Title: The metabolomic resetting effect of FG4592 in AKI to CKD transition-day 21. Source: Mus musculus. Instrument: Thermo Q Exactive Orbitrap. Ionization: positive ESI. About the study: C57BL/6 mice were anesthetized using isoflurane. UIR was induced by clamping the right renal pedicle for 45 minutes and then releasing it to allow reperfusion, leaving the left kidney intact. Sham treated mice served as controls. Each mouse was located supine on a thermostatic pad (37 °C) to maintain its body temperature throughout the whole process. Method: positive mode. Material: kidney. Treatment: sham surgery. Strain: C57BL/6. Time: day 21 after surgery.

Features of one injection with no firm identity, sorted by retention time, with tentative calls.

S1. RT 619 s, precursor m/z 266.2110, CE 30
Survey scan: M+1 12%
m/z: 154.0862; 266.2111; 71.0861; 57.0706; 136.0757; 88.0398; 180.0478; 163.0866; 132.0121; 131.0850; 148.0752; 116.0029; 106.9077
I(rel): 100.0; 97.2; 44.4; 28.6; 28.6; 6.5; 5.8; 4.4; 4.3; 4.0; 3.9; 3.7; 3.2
label: C8H12NO2+; C16H28NO2+ (precursor); C5H11+; C4H9+; C8H10NO+; C3H6NO2+; -; -; -; C10H11+; -; -; -
Assignment: [M+H]+ of C16H27NO2; a weak lead is CCCCCC(CC)NCCc1ccc(O)c(O)c1 or something close to it. Confidence 0.64.
Chance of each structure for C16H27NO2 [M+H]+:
- CCCCCC(CC)NCCc1ccc(O)c(O)c1 (0.47)
- CCCCCCC(C)NCCc1ccc(O)c(O)c1 (in silico) (0.03)
- none of these (0.50)

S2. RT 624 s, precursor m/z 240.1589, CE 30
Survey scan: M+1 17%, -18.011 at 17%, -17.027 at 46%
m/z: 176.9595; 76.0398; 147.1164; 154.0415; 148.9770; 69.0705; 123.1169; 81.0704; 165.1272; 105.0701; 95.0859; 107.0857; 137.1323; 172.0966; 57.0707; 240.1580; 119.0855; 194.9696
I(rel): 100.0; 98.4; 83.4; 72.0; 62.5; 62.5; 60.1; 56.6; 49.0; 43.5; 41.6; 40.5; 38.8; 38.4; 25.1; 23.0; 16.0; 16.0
label: -; C2H6NO2+; C11H15+ loss of C2H7NO3; -; -; C5H9+; C9H15+; C6H9+; C11H17O+ loss of C2H5NO2; C8H9+; C7H11+; C8H11+; C10H17+; C8H14NO3+ loss of C5H8; C4H9+; C13H22NO3+ (precursor); C9H11+; -
Assignment: C13H22NO3+; most likely C13H21NO3 as [M+H]+. No structure assigned. Likely class: Carboxylic acids and derivatives. Confidence 0.91.
Chance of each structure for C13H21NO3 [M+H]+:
- CC(C)=CCCC(C)=CCC(=O)NCC(=O)O (in silico) (0.10)
- none of these (0.90)

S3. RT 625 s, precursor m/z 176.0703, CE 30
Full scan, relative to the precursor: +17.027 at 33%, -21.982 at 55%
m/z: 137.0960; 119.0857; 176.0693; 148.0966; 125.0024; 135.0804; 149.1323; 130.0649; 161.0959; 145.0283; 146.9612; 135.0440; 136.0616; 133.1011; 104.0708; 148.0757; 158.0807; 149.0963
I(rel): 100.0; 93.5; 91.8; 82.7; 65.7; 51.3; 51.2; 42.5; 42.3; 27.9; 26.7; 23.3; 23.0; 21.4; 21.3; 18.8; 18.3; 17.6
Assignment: Ion formula probably C10H10NO2+. Much of the strong signal is not assigned to this ion.

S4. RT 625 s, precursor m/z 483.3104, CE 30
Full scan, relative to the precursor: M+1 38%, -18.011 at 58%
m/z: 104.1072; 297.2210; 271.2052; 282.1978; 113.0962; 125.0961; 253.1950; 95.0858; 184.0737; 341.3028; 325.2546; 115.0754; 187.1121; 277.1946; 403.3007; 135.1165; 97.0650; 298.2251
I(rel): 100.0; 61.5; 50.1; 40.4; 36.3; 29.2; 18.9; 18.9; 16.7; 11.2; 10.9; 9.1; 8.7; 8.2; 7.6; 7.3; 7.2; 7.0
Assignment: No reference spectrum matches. No confident formula. By mass alone: 135.1165 C10H15+, 125.0961 C8H13O+, 115.0754 C6H11O2+, 113.0962 C7H13O+, 104.1072 C5H14NO+, 97.0650 C6H9O+, 95.0858 C7H11+. Commonly read as 104.1072 (choline), though other structures fit.

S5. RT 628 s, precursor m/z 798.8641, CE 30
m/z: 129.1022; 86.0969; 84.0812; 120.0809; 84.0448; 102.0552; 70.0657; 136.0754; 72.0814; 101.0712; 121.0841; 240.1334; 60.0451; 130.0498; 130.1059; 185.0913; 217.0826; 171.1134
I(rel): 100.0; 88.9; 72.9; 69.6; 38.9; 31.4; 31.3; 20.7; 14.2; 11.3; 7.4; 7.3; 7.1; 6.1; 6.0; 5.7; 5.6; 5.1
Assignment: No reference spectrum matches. No confident formula. By mass alone: 171.1134 C8H15N2O2+, 130.0498 C5H8NO3+, 129.1022 C6H13N2O+, 120.0809 C8H10N+, 102.0552 C4H8NO2+, 101.0712 C4H9N2O+, 86.0969 C5H12N+, 84.0812 C5H10N+, 84.0448 C4H6NO+, 72.0814 C4H10N+, 70.0657 C4H8N+. Commonly read as 120.0809 (phenylalanine immonium), 86.0969 (leucine or isoleucine immonium), 84.0812 (lysine or pipecolate immonium), though other structures fit. The spectrum may be mixed.

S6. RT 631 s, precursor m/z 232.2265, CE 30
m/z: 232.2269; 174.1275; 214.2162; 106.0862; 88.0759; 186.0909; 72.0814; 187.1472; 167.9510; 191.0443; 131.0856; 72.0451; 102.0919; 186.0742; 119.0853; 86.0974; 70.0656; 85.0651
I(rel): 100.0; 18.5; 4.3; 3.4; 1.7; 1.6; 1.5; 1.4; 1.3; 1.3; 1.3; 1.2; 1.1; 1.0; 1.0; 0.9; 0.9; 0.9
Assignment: The ion is C13H30NO2+.

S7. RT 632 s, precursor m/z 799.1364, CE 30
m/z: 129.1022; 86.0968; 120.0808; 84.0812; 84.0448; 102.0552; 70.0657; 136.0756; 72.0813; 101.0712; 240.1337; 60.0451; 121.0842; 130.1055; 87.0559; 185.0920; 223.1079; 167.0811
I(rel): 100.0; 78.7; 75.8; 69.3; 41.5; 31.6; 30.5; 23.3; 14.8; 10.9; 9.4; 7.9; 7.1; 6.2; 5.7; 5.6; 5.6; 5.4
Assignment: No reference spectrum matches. No confident formula. By mass alone: 136.0756 C8H10NO+, 129.1022 C6H13N2O+, 120.0808 C8H10N+, 102.0552 C4H8NO2+, 101.0712 C4H9N2O+, 87.0559 C3H7N2O+, 86.0968 C5H12N+, 84.0812 C5H10N+, 84.0448 C4H6NO+, 72.0813 C4H10N+, 70.0657 C4H8N+, 60.0451 C2H6NO+. Commonly read as 136.0756 (tyrosine immonium), 120.0808 (phenylalanine immonium), 86.0968 (leucine or isoleucine immonium), though other structures fit. The spectrum may be mixed.

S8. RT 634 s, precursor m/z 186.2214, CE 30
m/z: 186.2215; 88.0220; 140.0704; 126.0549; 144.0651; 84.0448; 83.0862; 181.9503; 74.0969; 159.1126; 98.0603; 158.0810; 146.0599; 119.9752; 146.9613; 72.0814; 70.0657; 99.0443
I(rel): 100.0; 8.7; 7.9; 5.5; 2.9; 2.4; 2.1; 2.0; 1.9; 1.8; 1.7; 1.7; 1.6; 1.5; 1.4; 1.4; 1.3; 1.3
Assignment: Ion formula probably C12H28N+. This spectrum alone may not be enough to confirm it. The spectrum may be mixed.

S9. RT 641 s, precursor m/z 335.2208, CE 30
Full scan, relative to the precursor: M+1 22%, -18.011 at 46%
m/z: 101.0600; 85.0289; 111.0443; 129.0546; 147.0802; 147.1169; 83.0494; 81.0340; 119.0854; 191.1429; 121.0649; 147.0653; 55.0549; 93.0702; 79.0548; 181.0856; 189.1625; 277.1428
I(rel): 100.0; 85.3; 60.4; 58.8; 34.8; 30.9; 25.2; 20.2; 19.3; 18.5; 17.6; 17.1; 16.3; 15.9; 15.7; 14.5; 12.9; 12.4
label: C5H9O2+; C4H5O2+; C6H7O2+; C6H9O3+; C10H11O+; C11H15+; C5H7O+; C5H5O+; C9H11+; C13H19O+; C8H9O+; C6H11O4+; C4H7+; C7H9+; C6H7+; C10H13O3+; -; -
Assignment: The ion is C20H31O4+. This scan alone may not settle the call. Confidence 0.95.

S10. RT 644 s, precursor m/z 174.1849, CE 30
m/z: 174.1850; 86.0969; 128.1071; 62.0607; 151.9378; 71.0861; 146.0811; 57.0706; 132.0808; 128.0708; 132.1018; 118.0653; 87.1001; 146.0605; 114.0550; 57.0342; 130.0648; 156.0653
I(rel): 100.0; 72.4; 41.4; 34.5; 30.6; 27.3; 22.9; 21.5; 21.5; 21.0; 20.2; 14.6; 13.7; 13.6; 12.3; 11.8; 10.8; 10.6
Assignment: C10H24NO+; most likely C10H23NO as [M+H]+. No structure assigned. The spectrum may be mixed.

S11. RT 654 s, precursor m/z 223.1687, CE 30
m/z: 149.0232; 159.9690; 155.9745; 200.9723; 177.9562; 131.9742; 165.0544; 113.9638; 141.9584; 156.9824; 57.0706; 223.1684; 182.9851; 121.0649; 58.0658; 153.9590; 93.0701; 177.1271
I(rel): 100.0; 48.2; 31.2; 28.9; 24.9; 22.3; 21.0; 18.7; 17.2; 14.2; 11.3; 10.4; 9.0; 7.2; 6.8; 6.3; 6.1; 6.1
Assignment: The ion is C14H23O2+. Another ion of the same compound would help confirm this. Much of the strong signal is not assigned to this ion. The spectrum may be mixed.

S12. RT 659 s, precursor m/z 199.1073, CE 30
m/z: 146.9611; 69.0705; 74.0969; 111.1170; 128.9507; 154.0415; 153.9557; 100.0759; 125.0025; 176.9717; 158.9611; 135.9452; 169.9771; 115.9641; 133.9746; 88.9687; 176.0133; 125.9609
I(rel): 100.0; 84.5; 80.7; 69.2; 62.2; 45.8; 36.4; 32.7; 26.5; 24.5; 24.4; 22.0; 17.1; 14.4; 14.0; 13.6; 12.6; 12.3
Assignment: The ion is C9H15N2O3+. Much of the strong signal is not assigned to this ion. The spectrum may be mixed.

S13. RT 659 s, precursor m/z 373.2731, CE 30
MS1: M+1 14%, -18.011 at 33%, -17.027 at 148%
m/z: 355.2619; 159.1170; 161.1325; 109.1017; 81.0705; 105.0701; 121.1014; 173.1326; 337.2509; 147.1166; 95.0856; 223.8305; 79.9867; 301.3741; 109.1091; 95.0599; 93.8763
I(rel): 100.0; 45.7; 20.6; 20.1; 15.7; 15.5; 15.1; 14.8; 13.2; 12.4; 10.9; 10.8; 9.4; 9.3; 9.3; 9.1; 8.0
label: -; C12H15+; C12H17+; C8H13+; C6H9+; C8H9+; C9H13+; C13H17+; -; C11H15+; C7H11+; -; -; -; -; -; -
Assignment: The ion is C24H37O3+. Confidence 0.99.
Chance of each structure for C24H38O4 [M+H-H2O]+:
- 3a,7k-chenodeoxy-cholic-acid, CC(CCC(=O)O)C1CCC2C3C(=O)CC4CC(O)CCC4(C)C3CCC12C (0.21)
- 3beta,7beta-Dihydroxychol-5-en-24-oic Acid, CC(CCC(=O)O)C1CCC2C3C(O)C=C4CC(O)CCC4(C)C3CCC12C (0.03)
- none of these (0.76)

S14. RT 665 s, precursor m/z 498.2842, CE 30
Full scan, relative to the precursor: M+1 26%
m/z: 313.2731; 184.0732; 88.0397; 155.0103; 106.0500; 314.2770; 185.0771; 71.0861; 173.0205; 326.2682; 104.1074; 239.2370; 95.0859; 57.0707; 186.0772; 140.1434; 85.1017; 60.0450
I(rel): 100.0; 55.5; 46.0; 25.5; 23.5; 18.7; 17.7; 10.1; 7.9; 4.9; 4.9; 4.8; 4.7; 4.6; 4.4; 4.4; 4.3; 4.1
label: -; C5H15NO4P+; C3H6NO2+; C3H8O5P+; C3H8NO3+; -; -; C5H11+; C3H10O6P+; -; C5H14NO+; C16H31O+; C7H11+; C4H9+; -; C9H18N+; C6H13+; C2H6NO+
Assignment: The ion is C22H45NO9P+. Likely class: Glycerophospholipids. Confidence 0.95.

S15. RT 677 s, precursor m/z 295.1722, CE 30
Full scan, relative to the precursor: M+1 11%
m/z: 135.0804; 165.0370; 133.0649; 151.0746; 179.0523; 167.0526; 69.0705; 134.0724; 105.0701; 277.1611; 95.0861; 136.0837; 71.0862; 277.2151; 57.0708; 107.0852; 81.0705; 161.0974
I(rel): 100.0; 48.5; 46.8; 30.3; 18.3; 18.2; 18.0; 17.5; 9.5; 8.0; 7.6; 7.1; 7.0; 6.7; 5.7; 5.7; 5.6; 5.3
label: C9H11O+; C9H9OS+; C9H9O+; -; C10H11OS+; C9H11OS+; C5H9+; C9H10O+•; C8H9+; -; C7H11+; -; C5H11+; -; C4H9+; C8H11+; C6H9+; C11H13O+
Assignment: Ion formula probably C17H27O2S+. Confidence 0.79.

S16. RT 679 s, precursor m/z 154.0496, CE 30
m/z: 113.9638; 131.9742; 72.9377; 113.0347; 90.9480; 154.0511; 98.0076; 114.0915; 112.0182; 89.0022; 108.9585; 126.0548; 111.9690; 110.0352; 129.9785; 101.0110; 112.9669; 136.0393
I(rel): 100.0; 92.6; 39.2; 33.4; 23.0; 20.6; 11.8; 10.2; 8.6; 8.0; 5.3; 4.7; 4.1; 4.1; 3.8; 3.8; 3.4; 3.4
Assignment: Likely inorganic or metal-containing ion. Confidence 0.80. The spectrum may be mixed.

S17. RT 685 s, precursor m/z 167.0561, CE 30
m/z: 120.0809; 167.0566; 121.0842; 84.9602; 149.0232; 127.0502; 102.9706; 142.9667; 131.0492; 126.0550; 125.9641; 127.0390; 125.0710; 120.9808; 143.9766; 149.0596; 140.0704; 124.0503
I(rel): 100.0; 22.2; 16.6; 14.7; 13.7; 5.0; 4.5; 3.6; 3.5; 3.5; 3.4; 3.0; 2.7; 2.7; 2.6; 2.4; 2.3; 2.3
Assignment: Ion formula probably C6H7N4O2+. This spectrum alone may not be enough to confirm it. Much of the strong signal is not assigned to this ion. The spectrum may be mixed.

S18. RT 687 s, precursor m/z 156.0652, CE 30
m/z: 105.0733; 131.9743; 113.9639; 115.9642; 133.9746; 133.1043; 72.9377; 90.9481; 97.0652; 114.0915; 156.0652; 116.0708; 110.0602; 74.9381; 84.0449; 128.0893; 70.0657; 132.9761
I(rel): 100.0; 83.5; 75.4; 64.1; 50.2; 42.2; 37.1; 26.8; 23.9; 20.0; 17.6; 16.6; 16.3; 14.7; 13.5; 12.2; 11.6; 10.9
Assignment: Ion formula probably C7H10NO3+. This spectrum alone may not be enough to confirm it. Much of the strong signal is not assigned to this ion. The spectrum may be mixed.

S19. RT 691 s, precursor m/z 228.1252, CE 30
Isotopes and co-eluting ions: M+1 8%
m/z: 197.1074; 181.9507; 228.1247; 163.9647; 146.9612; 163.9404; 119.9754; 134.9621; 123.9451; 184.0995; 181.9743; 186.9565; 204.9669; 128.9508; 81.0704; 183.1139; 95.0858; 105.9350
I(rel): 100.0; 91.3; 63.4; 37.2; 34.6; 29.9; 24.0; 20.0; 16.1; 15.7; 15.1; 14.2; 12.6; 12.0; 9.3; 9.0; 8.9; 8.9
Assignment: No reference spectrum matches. No confident formula. By mass alone: 95.0858 C7H11+, 81.0704 C6H9+.

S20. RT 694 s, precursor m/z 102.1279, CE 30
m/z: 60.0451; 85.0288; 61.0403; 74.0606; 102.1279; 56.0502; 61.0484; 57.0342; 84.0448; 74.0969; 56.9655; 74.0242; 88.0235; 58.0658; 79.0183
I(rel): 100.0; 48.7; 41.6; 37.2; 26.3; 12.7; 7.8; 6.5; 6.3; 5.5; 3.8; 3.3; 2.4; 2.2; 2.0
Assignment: Ion formula probably C6H16N+. This spectrum alone may not be enough to confirm it. The spectrum may be mixed.

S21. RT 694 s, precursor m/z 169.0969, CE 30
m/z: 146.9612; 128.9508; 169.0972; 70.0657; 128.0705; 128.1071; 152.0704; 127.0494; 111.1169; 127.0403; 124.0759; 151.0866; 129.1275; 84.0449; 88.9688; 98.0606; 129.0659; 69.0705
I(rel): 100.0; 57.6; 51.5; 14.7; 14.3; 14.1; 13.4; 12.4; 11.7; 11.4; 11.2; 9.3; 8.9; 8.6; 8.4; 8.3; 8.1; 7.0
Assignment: Ion formula probably C8H13N2O2+. The spectrum may be mixed.

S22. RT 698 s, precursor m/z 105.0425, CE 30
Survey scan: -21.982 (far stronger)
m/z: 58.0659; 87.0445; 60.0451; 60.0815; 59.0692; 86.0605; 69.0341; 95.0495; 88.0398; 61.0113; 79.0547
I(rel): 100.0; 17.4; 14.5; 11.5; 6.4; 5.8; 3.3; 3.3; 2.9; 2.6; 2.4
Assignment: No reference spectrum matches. No confident formula.

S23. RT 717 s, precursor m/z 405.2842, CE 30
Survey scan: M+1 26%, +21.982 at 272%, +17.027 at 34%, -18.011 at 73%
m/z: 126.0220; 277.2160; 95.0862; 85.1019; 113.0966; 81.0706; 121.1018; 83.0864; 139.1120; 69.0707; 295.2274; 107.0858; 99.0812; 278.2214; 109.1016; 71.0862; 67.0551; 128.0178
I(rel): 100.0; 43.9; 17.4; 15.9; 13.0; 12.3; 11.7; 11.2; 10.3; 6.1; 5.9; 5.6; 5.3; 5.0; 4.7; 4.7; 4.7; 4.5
label: -; C18H29O2+; C7H11+; C6H13+; C7H13O+; C6H9+; C9H13+; C6H11+; C9H15O+; C5H9+; C18H31O3+; C8H11+; C6H11O+; -; C8H13+; C5H11+; C5H7+; -
Assignment: C21H41O7+; most likely C21H40O7 as [M+H]+. No structure assigned. Likely class: Fatty Acyls. This scan alone may not settle the call. Confidence 0.90.

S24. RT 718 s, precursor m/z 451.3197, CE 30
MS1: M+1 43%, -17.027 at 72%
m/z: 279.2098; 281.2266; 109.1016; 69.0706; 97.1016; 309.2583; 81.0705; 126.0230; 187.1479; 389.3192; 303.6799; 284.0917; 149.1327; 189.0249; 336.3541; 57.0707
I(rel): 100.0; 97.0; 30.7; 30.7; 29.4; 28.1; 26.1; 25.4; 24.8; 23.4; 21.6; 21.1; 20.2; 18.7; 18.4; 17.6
label: -; C21H29+; C8H13+; C5H9+; C7H13+; C23H33+; C6H9+; -; C14H19+; -; -; -; C11H17+; -; -; C4H9+
Assignment: Ion formula probably C30H43O3+. Confidence 0.79.

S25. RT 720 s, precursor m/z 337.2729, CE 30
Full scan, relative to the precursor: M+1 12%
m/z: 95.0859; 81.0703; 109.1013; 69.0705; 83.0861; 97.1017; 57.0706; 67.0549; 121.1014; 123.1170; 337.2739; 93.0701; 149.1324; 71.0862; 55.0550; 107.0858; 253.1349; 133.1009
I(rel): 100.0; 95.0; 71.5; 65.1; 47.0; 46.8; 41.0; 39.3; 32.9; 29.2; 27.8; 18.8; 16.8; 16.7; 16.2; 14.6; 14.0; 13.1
label: C7H11+; C6H9+; C8H13+; C5H9+; C6H11+; C7H13+; C4H9+; C5H7+; C9H13+; C9H15+; C21H37O3+ (precursor); C7H9+; C11H17+; C5H11+; C4H7+; C8H11+; -; C10H13+
Assignment: Tentatively the lipid MG 18:2 (C21H38O4, [M+H-H2O]+). Confidence 0.55.
